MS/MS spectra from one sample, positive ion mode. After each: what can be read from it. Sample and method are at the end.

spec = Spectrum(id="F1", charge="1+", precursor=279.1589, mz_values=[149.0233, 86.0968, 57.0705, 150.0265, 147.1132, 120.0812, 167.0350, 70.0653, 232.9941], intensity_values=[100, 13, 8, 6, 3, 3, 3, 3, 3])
Fragments with one fitting formula: 86.0968 C5H12N+, 57.0705 C4H9+. Retention time: 640 s.

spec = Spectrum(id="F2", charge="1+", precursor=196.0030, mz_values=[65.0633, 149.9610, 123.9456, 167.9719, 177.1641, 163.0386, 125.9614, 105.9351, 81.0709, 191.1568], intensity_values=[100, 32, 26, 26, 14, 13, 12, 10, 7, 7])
Losses from the precursor: C2H4 to 167.9719, C2H6O to 149.9610. Retention time: 647 s.

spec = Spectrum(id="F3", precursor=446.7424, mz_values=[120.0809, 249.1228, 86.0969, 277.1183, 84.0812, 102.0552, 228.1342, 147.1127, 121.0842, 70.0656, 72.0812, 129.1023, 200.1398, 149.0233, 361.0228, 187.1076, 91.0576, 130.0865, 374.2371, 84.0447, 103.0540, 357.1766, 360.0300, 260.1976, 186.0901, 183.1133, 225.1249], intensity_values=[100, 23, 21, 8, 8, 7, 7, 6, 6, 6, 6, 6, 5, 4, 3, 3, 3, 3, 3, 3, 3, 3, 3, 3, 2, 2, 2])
Fragments with one fitting formula: 147.1127 C6H15N2O2+, 129.1023 C6H13N2O+, 120.0809 C8H10N+, 102.0552 C4H8NO2+, 86.0969 C5H12N+, 84.0812 C5H10N+, 72.0812 C4H10N+, 70.0656 C4H8N+. Possible markers: 120.0809 (phenylalanine immonium), 86.0969 (leucine or isoleucine immonium). Retention time: 665 s.

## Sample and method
Organism: Pavona decussata
MS platform: ThermoTM Q-ExactiveTM mass spectrometer
Preparation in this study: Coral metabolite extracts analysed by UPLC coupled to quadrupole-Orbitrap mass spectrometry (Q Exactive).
Material: coral
Project: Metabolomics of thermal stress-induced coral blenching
